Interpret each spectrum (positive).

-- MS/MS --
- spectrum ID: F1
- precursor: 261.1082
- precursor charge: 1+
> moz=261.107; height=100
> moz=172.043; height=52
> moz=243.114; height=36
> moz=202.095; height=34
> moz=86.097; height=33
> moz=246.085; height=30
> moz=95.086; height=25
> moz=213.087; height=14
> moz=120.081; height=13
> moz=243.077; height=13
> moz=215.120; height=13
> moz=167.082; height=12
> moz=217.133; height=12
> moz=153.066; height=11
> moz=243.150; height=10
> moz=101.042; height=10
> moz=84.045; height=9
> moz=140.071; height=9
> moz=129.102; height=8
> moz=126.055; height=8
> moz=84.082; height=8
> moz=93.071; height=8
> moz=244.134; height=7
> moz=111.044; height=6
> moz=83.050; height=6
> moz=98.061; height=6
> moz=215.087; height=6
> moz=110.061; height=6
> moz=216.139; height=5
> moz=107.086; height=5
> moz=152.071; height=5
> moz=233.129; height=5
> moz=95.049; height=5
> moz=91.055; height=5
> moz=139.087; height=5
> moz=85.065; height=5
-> Likely formula C10H16N2O6 ([M+H]+, ion C10H17N2O6+). Class: Carboxylic acids and derivatives. A better scan would help confirm this. Estimated probability 0.92. Retention time: 37 s.
Fragment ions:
261.107: C10H17N2O6+ (precursor)
246.085: C9H14N2O6+•
167.082: C8H11N2O2+ (C2H6O4 lost)
153.066: C7H9N2O2+ (C3H8O4 lost)
152.071: C8H10NO2+ (C2H7NO4 lost)
140.071: C7H10NO2+ (C3H7NO4 lost)
139.087: C7H11N2O+ (C3H6O5 lost)
129.102: C6H13N2O+ (C4H4O5 lost)
126.055: C6H8NO2+ (C4H9NO4 lost)
120.081: C8H10N+ (C2H7NO6 lost)
111.044: C6H7O2+ (C4H10N2O4 lost)
110.061: C6H8NO+ (C4H9NO5 lost)
107.086: C8H11+ (C2H6N2O6 lost)
98.061: C5H8NO+ (C5H9NO5 lost)
95.086: C7H11+ (C3H6N2O6 lost)
95.049: C6H7O+ (C4H10N2O5 lost)
93.071: C7H9+ (C3H8N2O6 lost)
91.055: C7H7+ (C3H10N2O6 lost)
86.097: C5H12N+ (C5H5NO6 lost)
85.065: C5H9O+ (C5H8N2O5 lost)
84.082: C5H10N+ (C5H7NO6 lost)
84.045: C4H6NO+ (C6H11NO5 lost)
83.050: C5H7O+ (C5H10N2O5 lost)
Chance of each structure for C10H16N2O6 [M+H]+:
COC1=C(N)CC(O)(CO)C(O)C1=NCC(=O)O (in silico): 0.11
COC1=C(N)C(O)C(O)(CO)CC1=NCC(=O)O (in silico): 0.06
other: 0.83

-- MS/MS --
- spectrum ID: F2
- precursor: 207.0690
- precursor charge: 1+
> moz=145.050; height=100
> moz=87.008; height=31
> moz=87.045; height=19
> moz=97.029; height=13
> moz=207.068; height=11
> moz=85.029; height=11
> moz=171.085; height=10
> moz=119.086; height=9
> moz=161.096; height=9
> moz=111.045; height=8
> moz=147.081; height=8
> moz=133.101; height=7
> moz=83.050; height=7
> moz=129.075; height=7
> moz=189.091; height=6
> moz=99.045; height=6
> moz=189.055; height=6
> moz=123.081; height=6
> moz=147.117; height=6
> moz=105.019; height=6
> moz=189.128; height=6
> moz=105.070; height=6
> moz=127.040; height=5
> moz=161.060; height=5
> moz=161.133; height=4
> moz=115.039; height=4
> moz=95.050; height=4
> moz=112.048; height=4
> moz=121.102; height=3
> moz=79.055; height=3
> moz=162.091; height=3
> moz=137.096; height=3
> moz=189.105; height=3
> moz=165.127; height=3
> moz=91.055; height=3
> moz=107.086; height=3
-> Ion formula probably C8H15O4S+. Estimated probability 0.80. Retention time: 47 s.
Fragment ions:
207.068: C8H15O4S+ (precursor)
145.050: C6H9O4+ (C2H6S lost)
129.075: C7H13S+ (CH2O4 lost)
127.040: C6H7O3+ (C2H8OS lost)
123.081: C8H11O+ (H4O3S lost)
111.045: C6H7O2+ (C2H8O2S lost)
105.070: C8H9+ (H6O4S lost)
105.019: C3H5O4+ (C5H10S lost)
99.045: C5H7O2+ (C3H8O2S lost)
97.029: C5H5O2+ (C3H10O2S lost)
87.045: C4H7O2+ (C4H8O2S lost)
87.008: C3H3O3+ (C5H12OS lost)
85.029: C4H5O2+ (C4H10O2S lost)
83.050: C5H7O+ (C3H8O3S lost)

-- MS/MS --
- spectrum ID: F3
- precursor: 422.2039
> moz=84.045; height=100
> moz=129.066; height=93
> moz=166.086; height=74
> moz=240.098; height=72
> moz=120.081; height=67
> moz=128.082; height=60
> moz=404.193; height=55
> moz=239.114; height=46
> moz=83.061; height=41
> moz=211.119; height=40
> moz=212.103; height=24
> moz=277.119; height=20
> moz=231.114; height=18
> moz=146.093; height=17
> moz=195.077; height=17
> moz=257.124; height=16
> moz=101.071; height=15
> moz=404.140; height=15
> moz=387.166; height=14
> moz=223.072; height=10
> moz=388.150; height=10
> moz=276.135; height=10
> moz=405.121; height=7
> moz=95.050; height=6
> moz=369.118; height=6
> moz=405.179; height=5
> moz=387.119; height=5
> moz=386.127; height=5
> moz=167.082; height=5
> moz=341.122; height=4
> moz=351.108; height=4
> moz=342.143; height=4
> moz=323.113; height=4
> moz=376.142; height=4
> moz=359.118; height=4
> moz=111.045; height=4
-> Likely Gln-Gln-Phe, NC(=O)CCC(N)C(=O)NC(CCC(N)=O)C(=O)NC(Cc1ccccc1)C(=O)O or a close isomer (C19H27N5O6, [M+H]+). Estimated probability 0.72. Retention time: 165 s.
Fragment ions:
405.179: C19H25N4O6+ (NH3 lost)
342.143: C13H20N5O6+ (C6H8 lost)
277.119: C14H17N2O4+ (C5H11N3O2 lost)
276.135: C14H18N3O3+ (C5H10N2O3 lost)
240.098: C10H14N3O4+ (C9H14N2O2 lost)
239.114: C10H15N4O3+ (C9H13NO3 lost)
231.114: C13H15N2O2+ (C6H13N3O4 lost)
223.072: C10H11N2O4+ (C9H17N3O2 lost)
212.103: C9H14N3O3+
195.077: C9H11N2O3+
167.082: C8H11N2O2+
166.086: C9H12NO2+
146.093: C5H12N3O2+
129.066: C5H9N2O2+
128.082: C5H10N3O+
120.081: C8H10N+
101.071: C4H9N2O+
95.050: C6H7O+
84.045: C4H6NO+
83.061: C4H7N2+
Chance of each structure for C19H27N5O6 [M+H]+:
Gln-Gln-Phe, NC(=O)CCC(N)C(=O)NC(CCC(N)=O)C(=O)NC(Cc1ccccc1)C(=O)O: 0.72
other: 0.28

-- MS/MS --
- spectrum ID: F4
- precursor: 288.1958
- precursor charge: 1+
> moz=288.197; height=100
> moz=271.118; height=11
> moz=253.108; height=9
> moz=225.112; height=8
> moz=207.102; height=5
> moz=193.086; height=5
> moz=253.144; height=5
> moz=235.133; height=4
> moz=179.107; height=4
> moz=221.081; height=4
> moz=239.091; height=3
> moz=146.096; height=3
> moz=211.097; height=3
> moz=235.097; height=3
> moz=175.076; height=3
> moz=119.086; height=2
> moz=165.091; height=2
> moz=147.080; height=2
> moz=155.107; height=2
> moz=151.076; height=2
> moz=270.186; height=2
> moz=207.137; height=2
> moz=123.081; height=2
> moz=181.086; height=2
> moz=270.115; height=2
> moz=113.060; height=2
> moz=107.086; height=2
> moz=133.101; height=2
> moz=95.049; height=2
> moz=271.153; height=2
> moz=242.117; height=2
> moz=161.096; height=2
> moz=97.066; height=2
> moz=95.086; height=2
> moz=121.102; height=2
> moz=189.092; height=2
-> Ion formula probably C18H26NO2+. The call may need more than this one scan. Retention time: 323 s.

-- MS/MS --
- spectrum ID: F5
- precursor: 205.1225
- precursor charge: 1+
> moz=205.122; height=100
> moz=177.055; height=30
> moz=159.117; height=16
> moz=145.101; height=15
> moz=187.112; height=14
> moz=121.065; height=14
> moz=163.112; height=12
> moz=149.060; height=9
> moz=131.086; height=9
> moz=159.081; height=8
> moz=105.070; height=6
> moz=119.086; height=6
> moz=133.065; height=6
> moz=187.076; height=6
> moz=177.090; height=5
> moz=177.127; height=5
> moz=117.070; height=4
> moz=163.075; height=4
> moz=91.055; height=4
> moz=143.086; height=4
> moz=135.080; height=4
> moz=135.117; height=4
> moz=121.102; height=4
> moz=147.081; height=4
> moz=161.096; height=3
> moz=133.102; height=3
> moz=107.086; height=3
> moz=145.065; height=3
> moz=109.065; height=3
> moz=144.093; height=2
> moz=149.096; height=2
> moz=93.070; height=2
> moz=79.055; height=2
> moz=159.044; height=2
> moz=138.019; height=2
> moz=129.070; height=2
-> Composition C13H17O2+; not identified further. Estimated probability 1.00. Retention time: 361 s.
Fragment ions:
205.122: C13H17O2+ (precursor)
187.112: C13H15O+ (H2O lost)
177.127: C12H17O+ (CO lost)
163.112: C11H15O+ (C2H2O lost)
163.075: C10H11O2+ (C3H6 lost)
161.096: C11H13O+ (C2H4O lost)
159.117: C12H15+ (CH2O2 lost)
159.081: C11H11O+ (C2H6O lost)
149.096: C10H13O+ (C3H4O lost)
149.060: C9H9O2+ (C4H8 lost)
147.081: C10H11O+ (C3H6O lost)
145.065: C10H9O+ (C3H8O lost)
143.086: C11H11+ (C2H6O2 lost)
135.117: C10H15+ (C3H2O2 lost)
135.080: C9H11O+ (C4H6O lost)
133.065: C9H9O+ (C4H8O lost)
131.086: C10H11+ (C3H6O2 lost)
129.070: C10H9+ (C3H8O2 lost)
121.102: C9H13+ (C4H4O2 lost)
121.065: C8H9O+ (C5H8O lost)
119.086: C9H11+ (C4H6O2 lost)
117.070: C9H9+ (C4H8O2 lost)
109.065: C7H9O+ (C6H8O lost)
107.086: C8H11+ (C5H6O2 lost)
105.070: C8H9+ (C5H8O2 lost)
93.070: C7H9+ (C6H8O2 lost)
91.055: C7H7+ (C6H10O2 lost)
79.055: C6H7+ (C7H10O2 lost)

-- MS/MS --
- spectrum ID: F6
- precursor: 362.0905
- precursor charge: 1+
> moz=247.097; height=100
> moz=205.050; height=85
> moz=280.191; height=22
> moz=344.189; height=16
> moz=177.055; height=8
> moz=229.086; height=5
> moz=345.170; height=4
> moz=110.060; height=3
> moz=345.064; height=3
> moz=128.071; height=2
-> Composition C14H20NO8S+; not identified further. Another ion of the same compound would help confirm this. Much of the strong signal is not assigned to this ion. Retention time: 363 s.

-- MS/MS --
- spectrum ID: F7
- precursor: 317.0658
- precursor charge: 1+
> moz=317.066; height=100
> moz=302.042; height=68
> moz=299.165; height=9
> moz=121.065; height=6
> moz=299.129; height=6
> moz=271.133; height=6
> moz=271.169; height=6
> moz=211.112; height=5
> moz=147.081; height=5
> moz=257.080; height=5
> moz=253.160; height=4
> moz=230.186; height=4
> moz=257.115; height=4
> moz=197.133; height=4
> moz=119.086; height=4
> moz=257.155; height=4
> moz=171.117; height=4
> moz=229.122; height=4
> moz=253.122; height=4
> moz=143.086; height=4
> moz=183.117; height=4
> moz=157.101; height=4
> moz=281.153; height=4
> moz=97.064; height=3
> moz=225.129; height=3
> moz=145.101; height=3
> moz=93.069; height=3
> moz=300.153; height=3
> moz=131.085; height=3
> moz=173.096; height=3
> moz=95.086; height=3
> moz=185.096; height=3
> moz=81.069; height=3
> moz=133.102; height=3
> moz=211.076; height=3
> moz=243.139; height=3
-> Fragments with one fitting formula: 147.081 C10H11O+, 143.086 C11H11+, 121.065 C8H9O+. No confident formula. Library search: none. Retention time: 394 s.

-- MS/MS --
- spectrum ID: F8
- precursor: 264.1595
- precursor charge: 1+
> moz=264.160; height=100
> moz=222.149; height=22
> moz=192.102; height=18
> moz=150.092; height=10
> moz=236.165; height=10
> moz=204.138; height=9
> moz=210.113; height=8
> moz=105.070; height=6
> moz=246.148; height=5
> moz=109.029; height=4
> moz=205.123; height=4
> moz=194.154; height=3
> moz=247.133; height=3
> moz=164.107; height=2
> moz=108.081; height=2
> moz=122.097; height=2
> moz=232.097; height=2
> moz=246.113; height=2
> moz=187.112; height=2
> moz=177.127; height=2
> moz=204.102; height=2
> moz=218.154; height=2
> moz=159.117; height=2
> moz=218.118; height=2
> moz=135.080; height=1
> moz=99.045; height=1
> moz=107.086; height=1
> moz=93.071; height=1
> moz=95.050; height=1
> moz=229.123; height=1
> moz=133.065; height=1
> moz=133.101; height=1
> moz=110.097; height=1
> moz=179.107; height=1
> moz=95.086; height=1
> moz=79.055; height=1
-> Likely formula C15H21NO3 ([M+H]+, ion C15H22NO3+). Estimated probability 0.85. Retention time: 401 s.
Fragment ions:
264.160: C15H22NO3+ (precursor)
236.165: C14H22NO2+ (CO lost)
229.123: C15H17O2+ (H2O + NH3 lost)
222.149: C13H20NO2+ (C2H2O lost)
218.118: C13H16NO2+ (C2H6O lost)
210.113: C11H16NO3+ (C4H6 lost)
205.123: C13H17O2+ (C2H5NO lost)
204.138: C13H18NO+ (C2H4O2 lost)
204.102: C12H14NO2+ (C3H8O lost)
194.154: C12H20NO+ (C3H2O2 lost)
192.102: C11H14NO2+ (C4H8O lost)
187.112: C13H15O+ (C2H7NO2 lost)
179.107: C11H15O2+ (C4H7NO lost)
177.127: C12H17O+ (C3H5NO2 lost)
164.107: C10H14NO+ (C5H8O2 lost)
159.117: C12H15+ (C3H7NO3 lost)
150.092: C9H12NO+ (C6H10O2 lost)
135.080: C9H11O+ (C6H11NO2 lost)
133.065: C9H9O+ (C6H13NO2 lost)
122.097: C8H12N+ (C7H10O3 lost)
110.097: C7H12N+ (C8H10O3 lost)
109.029: C6H5O2+ (C9H17NO lost)
108.081: C7H10N+ (C8H12O3 lost)
107.086: C8H11+ (C7H11NO3 lost)
105.070: C8H9+ (C7H13NO3 lost)
99.045: C5H7O2+ (C10H15NO lost)
95.086: C7H11+ (C8H11NO3 lost)
95.050: C6H7O+ (C9H15NO2 lost)
93.071: C7H9+ (C8H13NO3 lost)
79.055: C6H7+ (C9H15NO3 lost)

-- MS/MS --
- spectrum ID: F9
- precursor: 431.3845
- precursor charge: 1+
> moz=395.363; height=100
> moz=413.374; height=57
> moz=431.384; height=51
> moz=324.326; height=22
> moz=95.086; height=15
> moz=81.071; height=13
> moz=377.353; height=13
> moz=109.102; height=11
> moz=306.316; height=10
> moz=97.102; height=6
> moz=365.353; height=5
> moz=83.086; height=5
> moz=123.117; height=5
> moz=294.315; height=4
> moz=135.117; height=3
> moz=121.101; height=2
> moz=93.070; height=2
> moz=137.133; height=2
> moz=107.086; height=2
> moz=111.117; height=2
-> Likely formula C24H50N2O4 ([M+H]+, ion C24H51N2O4+). Retention time: 407 s.

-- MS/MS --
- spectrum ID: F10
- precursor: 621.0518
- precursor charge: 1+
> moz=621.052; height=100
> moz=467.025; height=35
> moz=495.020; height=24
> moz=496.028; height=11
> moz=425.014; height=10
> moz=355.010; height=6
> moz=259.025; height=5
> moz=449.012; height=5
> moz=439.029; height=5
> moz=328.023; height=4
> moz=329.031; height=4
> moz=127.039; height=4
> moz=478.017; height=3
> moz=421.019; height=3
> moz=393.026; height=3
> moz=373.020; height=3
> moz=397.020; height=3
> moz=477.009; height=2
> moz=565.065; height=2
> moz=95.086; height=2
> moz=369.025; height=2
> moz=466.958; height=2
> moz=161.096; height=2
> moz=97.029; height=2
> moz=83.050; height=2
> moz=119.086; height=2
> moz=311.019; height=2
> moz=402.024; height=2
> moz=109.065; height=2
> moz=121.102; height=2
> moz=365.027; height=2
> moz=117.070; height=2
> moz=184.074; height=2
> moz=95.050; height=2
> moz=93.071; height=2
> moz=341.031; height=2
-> Fragments with one fitting formula: 127.039 C6H7O3+, 119.086 C9H11+, 109.065 C7H9O+, 97.029 C5H5O2+, 95.086 C7H11+, 83.050 C5H7O+. No confident formula. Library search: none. Retention time: 411 s.

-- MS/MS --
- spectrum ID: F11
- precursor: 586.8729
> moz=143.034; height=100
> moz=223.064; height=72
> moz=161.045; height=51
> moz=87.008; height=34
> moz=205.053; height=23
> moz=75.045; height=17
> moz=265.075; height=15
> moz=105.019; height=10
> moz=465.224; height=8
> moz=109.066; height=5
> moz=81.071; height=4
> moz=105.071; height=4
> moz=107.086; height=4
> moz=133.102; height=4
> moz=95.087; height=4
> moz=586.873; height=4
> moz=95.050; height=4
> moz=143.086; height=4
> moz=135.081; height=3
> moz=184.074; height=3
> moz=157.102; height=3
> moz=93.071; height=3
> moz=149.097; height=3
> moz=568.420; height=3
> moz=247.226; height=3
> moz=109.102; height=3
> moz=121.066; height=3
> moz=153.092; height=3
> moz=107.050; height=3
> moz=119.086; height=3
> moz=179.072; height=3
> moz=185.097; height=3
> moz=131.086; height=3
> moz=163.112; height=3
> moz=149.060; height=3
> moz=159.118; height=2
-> Fragments with one fitting formula: 105.019 C3H5O4+, 87.008 C3H3O3+, 75.045 C3H7O2+. No confident formula. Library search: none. Retention time: 459 s.

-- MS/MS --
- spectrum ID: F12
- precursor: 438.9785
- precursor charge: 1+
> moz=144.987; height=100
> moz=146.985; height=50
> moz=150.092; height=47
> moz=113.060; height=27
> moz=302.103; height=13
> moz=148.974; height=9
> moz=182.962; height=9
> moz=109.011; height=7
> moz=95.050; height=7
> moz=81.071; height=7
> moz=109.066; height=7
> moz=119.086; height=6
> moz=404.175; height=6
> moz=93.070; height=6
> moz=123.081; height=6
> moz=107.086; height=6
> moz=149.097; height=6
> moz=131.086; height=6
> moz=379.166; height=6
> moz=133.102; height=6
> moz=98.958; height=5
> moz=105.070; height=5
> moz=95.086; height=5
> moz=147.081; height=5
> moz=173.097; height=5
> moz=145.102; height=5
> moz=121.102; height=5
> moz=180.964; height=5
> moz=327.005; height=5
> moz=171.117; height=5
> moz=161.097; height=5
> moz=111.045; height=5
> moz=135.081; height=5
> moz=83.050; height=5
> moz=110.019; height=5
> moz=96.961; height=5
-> Fragments with one fitting formula: 150.092 C9H12NO+, 149.097 C10H13O+, 147.081 C10H11O+, 131.086 C10H11+, 123.081 C8H11O+, 119.086 C9H11+, 113.060 C6H9O2+, 109.066 C7H9O+, 107.086 C8H11+, 105.070 C8H9+, 95.086 C7H11+, 95.050 C6H7O+, 93.070 C7H9+, 81.071 C6H9+. No confident formula. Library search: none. Retention time: 464 s.

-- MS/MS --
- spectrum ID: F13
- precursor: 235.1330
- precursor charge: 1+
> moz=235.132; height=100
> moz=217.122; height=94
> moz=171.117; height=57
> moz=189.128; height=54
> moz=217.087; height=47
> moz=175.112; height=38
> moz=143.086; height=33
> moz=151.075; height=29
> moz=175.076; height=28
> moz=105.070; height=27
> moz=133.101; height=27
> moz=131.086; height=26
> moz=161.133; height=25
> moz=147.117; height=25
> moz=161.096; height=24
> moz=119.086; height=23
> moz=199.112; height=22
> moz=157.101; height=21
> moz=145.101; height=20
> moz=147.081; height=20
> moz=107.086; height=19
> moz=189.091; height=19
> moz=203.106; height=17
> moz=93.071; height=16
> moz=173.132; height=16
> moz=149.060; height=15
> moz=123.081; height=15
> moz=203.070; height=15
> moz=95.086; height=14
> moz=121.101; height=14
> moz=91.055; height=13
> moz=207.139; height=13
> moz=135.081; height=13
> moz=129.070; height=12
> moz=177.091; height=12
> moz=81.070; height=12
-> Composition C14H19O3+; not identified further. Estimated probability 1.00. Retention time: 468 s.
Fragment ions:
235.132: C14H19O3+ (precursor)
207.139: C13H19O2+ (CO lost)
199.112: C14H15O+ (2 H2O lost)
189.128: C13H17O+ (CH2O2 lost)
189.091: C12H13O2+ (C2H6O lost)
177.091: C11H13O2+ (C3H6O lost)
175.112: C12H15O+ (C2H4O2 lost)
175.076: C11H11O2+ (C3H8O lost)
173.132: C13H17+ (CH2O3 lost)
171.117: C13H15+ (CH2O2 + H2O lost)
161.133: C12H17+ (C2H2O3 lost)
161.096: C11H13O+ (C3H6O2 lost)
157.101: C12H13+ (C2H6O3 lost)
151.075: C9H11O2+ (C5H8O lost)
149.060: C9H9O2+ (C5H10O lost)
147.117: C11H15+ (C3H4O3 lost)
147.081: C10H11O+ (C4H8O2 lost)
143.086: C11H11+ (C3H8O3 lost)
135.081: C9H11O+ (C5H8O2 lost)
131.086: C10H11+ (C4H8O3 lost)
129.070: C10H9+ (C4H10O3 lost)
123.081: C8H11O+ (C6H8O2 lost)
121.101: C9H13+ (C5H6O3 lost)
119.086: C9H11+ (C5H8O3 lost)
107.086: C8H11+ (C6H8O3 lost)
105.070: C8H9+ (C6H10O3 lost)
95.086: C7H11+ (C7H8O3 lost)
93.071: C7H9+ (C7H10O3 lost)
91.055: C7H7+ (C7H12O3 lost)
81.070: C6H9+ (C8H10O3 lost)

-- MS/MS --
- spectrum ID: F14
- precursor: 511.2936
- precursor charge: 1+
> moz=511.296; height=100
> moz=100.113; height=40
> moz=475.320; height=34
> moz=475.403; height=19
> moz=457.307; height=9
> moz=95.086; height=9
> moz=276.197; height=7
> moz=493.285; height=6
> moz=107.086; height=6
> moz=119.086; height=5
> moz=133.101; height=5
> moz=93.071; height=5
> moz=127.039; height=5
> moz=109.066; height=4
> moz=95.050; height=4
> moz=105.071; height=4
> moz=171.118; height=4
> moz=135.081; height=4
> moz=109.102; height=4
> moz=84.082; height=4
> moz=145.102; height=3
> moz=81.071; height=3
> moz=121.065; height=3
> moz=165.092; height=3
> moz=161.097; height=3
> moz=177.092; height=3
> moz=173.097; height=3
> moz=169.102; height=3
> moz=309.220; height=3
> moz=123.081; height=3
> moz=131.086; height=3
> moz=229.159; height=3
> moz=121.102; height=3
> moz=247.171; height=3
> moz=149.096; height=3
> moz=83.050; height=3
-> Precursor loses H2O to 493.285. Fragments with one fitting formula: 171.118 C13H15+, 169.102 C13H13+, 165.092 C10H13O2+, 149.096 C10H13O+, 135.081 C9H11O+, 131.086 C10H11+, 127.039 C6H7O3+, 123.081 C8H11O+, 121.102 C9H13+, 121.065 C8H9O+, 119.086 C9H11+, 109.102 C8H13+, 109.066 C7H9O+, 107.086 C8H11+, 105.071 C8H9+, 100.113 C6H14N+, 95.086 C7H11+, 95.050 C6H7O+, 93.071 C7H9+, 84.082 C5H10N+, 83.050 C5H7O+. No confident formula. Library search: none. Retention time: 477 s.

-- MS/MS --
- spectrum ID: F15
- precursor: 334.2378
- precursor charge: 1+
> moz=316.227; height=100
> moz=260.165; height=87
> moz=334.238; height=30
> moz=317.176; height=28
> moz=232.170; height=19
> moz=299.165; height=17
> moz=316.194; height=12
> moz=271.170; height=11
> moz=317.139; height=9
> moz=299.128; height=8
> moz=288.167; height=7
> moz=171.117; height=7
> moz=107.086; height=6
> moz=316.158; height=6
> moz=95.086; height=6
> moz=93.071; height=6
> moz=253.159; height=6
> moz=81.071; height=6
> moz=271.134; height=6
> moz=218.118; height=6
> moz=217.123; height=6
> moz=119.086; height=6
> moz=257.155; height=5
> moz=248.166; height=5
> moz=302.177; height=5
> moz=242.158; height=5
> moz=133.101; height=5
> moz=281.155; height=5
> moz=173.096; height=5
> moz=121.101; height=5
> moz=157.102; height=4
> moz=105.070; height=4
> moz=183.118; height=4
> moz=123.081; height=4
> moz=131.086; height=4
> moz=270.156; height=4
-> Likely formula C20H31NO3 ([M+H]+, ion C20H32NO3+). Retention time: 478 s.

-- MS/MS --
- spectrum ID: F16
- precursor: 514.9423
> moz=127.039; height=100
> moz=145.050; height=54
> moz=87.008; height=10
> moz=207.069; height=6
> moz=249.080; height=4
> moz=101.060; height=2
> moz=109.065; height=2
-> Fragments with one fitting formula: 127.039 C6H7O3+, 87.008 C3H3O3+. No confident formula. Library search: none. Retention time: 488 s.

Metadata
Source given for the study: environmental samples
Mass spectrometer: Q Exactive
Preparation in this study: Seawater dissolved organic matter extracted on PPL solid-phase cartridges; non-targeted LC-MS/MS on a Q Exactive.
Run details: material: seawater dissolved organic matter, PPL extract; extract: PPL solid-phase extraction; setting: California Current Ecosystem, summer 2019
Study: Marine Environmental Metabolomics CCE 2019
